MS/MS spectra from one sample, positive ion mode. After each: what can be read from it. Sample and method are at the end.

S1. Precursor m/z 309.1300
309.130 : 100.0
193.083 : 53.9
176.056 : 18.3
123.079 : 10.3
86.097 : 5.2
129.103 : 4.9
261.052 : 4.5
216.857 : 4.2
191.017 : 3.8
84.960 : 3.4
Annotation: By mass alone: 86.097 C5H12N+. Tentative formulas, best first: C12H25N2O3S2+, score 0.13. RT 38 s.

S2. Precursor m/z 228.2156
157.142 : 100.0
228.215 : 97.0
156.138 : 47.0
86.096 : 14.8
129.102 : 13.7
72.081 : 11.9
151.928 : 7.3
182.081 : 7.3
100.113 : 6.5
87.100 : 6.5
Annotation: The ion is C13H27N2O+. The selected precursor is its M+1 isotope peak. RT 145 s.

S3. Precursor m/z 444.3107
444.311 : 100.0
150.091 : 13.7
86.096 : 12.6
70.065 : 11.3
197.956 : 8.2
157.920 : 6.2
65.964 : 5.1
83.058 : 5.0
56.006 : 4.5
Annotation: Ion formula probably C27H42NO4+. RT 179 s.
Fragment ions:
- 70.065 C4H8N+
- 86.096 C5H12N+
- 150.091 C9H12NO+
- 444.311 precursor

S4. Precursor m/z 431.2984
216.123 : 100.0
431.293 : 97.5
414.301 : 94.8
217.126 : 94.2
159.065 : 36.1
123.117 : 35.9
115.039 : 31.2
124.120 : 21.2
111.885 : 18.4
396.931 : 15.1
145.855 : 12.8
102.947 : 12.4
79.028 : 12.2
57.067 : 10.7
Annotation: By mass alone: 123.117 C9H15+, 115.039 C5H7O3+. RT 189 s.

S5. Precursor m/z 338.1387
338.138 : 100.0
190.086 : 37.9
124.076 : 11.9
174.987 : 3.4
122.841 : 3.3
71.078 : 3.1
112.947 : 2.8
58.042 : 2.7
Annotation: Ion formula probably C20H20NO4+. RT 209 s.
Fragment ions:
- 124.076 C7H10NO+
- 190.086 C11H12NO2+
- 338.138 precursor

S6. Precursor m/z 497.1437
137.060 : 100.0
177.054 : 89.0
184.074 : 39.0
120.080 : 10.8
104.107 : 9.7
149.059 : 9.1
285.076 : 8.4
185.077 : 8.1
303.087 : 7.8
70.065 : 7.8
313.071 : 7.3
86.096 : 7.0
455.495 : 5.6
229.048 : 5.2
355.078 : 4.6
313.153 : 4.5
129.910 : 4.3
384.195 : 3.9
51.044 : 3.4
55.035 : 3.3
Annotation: By mass alone: 120.080 C8H10N+, 104.107 C5H14NO+, 86.096 C5H12N+, 70.065 C4H8N+. RT 220 s.

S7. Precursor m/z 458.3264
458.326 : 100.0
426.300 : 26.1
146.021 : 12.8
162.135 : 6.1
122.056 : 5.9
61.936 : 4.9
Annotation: Ion formula probably C28H44NO4+. RT 240 s.

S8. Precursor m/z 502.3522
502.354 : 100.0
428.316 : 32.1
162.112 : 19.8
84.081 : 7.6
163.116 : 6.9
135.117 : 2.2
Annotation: Ion formula probably C30H48NO5+. RT 250 s.
Fragment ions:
- 84.081 C5H10N+
- 162.112 C7H16NO3+
- 428.316 C27H42NO3+ (C3H6O2 lost)
- 502.354 precursor

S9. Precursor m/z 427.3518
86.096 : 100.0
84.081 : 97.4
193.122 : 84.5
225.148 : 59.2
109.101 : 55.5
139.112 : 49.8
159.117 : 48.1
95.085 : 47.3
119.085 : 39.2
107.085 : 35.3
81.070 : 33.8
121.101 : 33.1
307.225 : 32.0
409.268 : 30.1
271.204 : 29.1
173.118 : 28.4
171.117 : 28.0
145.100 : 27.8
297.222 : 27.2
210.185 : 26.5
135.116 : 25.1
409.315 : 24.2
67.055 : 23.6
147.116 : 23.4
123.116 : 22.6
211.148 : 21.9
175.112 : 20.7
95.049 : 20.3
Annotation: By mass alone: 173.118 C9H17O3+, 171.117 C13H15+, 159.117 C12H15+, 139.112 C9H15O+, 123.116 C9H15+, 119.085 C9H11+, 109.101 C8H13+, 107.085 C8H11+, 95.085 C7H11+, 86.096 C5H12N+, 84.081 C5H10N+, 81.070 C6H9+. Commonly read as 86.096 (leucine or isoleucine immonium), 84.081 (lysine or pipecolate immonium), though other structures fit. Tentative formulas, best first: C24H47N2O4+, score 0.21. RT 254 s.

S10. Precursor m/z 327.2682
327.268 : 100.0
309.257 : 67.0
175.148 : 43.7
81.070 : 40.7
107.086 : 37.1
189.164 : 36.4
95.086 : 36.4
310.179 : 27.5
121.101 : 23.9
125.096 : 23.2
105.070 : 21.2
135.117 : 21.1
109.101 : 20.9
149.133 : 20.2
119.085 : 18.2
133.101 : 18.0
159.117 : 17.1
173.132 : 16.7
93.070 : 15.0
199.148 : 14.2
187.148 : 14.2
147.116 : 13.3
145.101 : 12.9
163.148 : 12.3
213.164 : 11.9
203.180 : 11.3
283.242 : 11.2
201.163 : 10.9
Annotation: Neutral losses: H2O to 309.257. By mass alone: 173.132 C13H17+, 163.148 C12H19+, 159.117 C12H15+, 149.133 C11H17+, 145.101 C11H13+, 133.101 C10H13+, 125.096 C8H13O+, 119.085 C9H11+, 109.101 C8H13+, 107.086 C8H11+, 105.070 C8H9+, 95.086 C7H11+, 93.070 C7H9+, 81.070 C6H9+. RT 267 s.

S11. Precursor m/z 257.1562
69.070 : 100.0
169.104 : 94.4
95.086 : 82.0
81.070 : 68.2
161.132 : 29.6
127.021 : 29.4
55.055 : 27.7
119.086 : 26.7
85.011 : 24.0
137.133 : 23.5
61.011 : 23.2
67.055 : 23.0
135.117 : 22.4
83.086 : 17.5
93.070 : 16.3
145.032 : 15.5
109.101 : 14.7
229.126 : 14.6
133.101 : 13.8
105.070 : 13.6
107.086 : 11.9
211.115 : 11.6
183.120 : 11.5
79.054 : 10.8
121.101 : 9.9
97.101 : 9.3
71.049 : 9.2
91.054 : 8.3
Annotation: Ion formula probably C14H25O2S+. RT 269 s.
Fragment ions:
- 55.055 C4H7+
- 61.011 C2H5S+
- 67.055 C5H7+
- 69.070 C5H9+
- 71.049 C4H7O+
- 79.054 C6H7+
- 81.070 C6H9+
- 83.086 C6H11+
- 85.011 C4H5S+
- 91.054 C7H7+
- 93.070 C7H9+
- 95.086 C7H11+
- 97.101 C7H13+
- 105.070 C8H9+
- 107.086 C8H11+
- 109.101 C8H13+
- 119.086 C9H11+
- 127.021 C6H7OS+
- 133.101 C10H13+
- 137.133 C10H17+
- 145.032 C6H9O2S+
- 161.132 C12H17+ (C2H8O2S lost)
- 169.104 C10H17S+ (C4H8O2 lost)
- 183.120 C11H19S+ (C3H6O2 lost)
- 211.115 C12H19OS+ (C2H6O lost)
- 229.126 C12H21O2S+ (C2H4 lost)

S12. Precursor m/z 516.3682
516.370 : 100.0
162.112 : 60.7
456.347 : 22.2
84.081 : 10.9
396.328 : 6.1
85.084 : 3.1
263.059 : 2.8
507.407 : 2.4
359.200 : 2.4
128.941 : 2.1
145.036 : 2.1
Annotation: [M+H]+ of C31H49NO5; a weak lead is CC(=O)OC1CCC2(C)C(C1)C(OC(C)=O)CC1C2CC2C3CN4CC(C)CCC4C(C)C3CCC21O or something close to it. RT 280 s.
Fragment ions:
- 84.081 C5H10N+
- 162.112 C7H16NO3+
- 456.347 C29H46NO3+ (C2H4O2 lost)
- 516.370 precursor
Ranked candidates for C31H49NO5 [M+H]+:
- CC(=O)OC1CCC2(C)C(C1)C(OC(C)=O)CC1C2CC2C3CN4CC(C)CCC4C(C)C3CCC21O, p=43%
- something else, p=57%

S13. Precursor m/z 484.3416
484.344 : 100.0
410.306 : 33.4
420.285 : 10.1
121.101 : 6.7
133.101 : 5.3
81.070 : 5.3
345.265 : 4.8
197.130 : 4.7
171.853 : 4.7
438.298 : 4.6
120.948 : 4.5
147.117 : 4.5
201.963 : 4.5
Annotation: Ion formula probably C30H46NO4+. RT 290 s.
Fragment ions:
- 81.070 C6H9+
- 133.101 C10H13+
- 147.117 C11H15+
- 410.306 C27H40NO2+ (C3H6O2 lost)
- 484.344 precursor

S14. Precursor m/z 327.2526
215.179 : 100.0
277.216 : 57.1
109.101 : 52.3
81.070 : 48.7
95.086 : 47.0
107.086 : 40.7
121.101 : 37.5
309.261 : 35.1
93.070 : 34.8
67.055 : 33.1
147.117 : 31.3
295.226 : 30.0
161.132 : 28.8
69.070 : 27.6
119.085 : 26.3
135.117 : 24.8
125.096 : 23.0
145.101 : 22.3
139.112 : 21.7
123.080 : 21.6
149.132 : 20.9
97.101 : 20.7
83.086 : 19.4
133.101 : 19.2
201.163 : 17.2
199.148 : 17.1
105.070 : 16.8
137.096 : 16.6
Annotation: Neutral losses: CH4O to 295.226. By mass alone: 149.132 C11H17+, 139.112 C9H15O+, 137.096 C9H13O+, 125.096 C8H13O+, 123.080 C8H11O+, 119.085 C9H11+, 109.101 C8H13+, 107.086 C8H11+, 105.070 C8H9+, 97.101 C7H13+, 95.086 C7H11+, 93.070 C7H9+, 83.086 C6H11+, 81.070 C6H9+, 69.070 C5H9+, 67.055 C5H7+. RT 308 s.

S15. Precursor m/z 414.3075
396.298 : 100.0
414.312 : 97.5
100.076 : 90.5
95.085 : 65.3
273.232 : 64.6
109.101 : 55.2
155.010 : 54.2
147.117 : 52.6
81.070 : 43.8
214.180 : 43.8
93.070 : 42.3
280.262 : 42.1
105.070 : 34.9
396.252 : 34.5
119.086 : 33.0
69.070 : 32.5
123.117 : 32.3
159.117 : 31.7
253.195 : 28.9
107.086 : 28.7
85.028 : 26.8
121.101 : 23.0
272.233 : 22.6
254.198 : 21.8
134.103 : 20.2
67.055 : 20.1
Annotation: By mass alone: 159.117 C12H15+, 147.117 C11H15+, 123.117 C9H15+, 109.101 C8H13+, 107.086 C8H11+, 105.070 C8H9+, 100.076 C5H10NO+, 95.085 C7H11+, 93.070 C7H9+, 85.028 C4H5O2+, 81.070 C6H9+, 69.070 C5H9+, 67.055 C5H7+. RT 316 s.

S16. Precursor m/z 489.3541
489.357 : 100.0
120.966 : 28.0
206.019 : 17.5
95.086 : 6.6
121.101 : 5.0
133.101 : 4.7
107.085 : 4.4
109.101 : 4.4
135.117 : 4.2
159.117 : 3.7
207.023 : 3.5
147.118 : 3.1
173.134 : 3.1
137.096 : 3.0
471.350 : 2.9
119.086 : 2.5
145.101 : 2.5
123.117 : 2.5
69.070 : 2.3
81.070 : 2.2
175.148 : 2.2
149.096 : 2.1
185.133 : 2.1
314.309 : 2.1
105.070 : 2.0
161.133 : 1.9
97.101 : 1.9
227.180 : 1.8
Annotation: By mass alone: 161.133 C12H17+, 159.117 C12H15+, 149.096 C10H13O+, 145.101 C11H13+, 137.096 C9H13O+, 133.101 C10H13+, 123.117 C9H15+, 119.086 C9H11+, 109.101 C8H13+, 107.085 C8H11+, 105.070 C8H9+, 97.101 C7H13+, 95.086 C7H11+, 81.070 C6H9+, 69.070 C5H9+. RT 322 s.

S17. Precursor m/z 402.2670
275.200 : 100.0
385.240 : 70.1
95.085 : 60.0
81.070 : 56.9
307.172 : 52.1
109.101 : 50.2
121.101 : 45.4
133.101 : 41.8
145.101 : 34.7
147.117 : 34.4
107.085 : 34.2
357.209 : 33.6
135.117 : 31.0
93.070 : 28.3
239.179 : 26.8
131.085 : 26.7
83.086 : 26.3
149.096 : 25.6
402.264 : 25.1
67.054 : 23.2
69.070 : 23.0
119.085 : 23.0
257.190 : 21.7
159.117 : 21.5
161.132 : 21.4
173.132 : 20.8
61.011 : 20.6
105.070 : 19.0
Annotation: Ion formula probably C21H40NO4S+. RT 325 s.
Fragment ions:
- 61.011 C2H5S+
- 67.054 C5H7+
- 69.070 C5H9+
- 81.070 C6H9+
- 83.086 C6H11+
- 93.070 C7H9+
- 95.085 C7H11+
- 105.070 C8H9+
- 107.085 C8H11+
- 109.101 C8H13+
- 119.085 C9H11+
- 131.085 C10H11+
- 133.101 C10H13+
- 145.101 C11H13+
- 147.117 C11H15+
- 149.096 C10H13O+
- 159.117 C12H15+
- 161.132 C12H17+
- 173.132 C13H17+
- 239.179 C18H23+
- 257.190 C18H25O+
- 275.200 C18H27O2+
- 307.172 C18H27O2S+ (C3H13NO2 lost)
- 357.209 C19H33O4S+ (C2H7N lost)
- 385.240 C21H37O4S+ (NH3 lost)
- 402.264 precursor

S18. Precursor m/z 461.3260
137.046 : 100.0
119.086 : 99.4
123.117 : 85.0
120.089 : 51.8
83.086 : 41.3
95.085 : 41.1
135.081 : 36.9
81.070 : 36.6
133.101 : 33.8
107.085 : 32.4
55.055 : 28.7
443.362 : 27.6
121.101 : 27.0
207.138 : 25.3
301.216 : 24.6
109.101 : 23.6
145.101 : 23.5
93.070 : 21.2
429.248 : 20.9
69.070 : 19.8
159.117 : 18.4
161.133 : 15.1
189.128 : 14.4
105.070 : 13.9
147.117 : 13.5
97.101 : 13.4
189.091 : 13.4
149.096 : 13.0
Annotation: Ion formula probably C28H45O5+. RT 332 s.
Fragment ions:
- 55.055 C4H7+
- 69.070 C5H9+
- 81.070 C6H9+
- 83.086 C6H11+
- 93.070 C7H9+
- 95.085 C7H11+
- 97.101 C7H13+
- 105.070 C8H9+
- 107.085 C8H11+
- 109.101 C8H13+
- 119.086 C9H11+
- 123.117 C9H15+
- 133.101 C10H13+
- 135.081 C9H11O+
- 145.101 C11H13+
- 147.117 C11H15+
- 149.096 C10H13O+
- 159.117 C12H15+
- 161.133 C12H17+
- 189.091 C12H13O2+
- 189.128 C13H17O+
- 207.138 C13H19O2+
- 301.216 C20H29O2+

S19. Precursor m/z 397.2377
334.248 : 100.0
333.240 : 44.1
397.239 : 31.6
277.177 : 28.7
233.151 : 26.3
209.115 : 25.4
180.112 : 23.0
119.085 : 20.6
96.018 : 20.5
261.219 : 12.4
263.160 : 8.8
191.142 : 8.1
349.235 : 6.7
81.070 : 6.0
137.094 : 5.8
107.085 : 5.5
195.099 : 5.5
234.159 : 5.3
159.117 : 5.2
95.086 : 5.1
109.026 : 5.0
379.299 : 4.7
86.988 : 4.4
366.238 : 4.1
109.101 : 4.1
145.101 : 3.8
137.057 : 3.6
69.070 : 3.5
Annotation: By mass alone: 159.117 C12H15+, 119.085 C9H11+, 107.085 C8H11+, 95.086 C7H11+, 81.070 C6H9+. RT 339 s.

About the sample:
Source given for the study: environmental samples
Mass spectrometer: Q Exactive
Preparation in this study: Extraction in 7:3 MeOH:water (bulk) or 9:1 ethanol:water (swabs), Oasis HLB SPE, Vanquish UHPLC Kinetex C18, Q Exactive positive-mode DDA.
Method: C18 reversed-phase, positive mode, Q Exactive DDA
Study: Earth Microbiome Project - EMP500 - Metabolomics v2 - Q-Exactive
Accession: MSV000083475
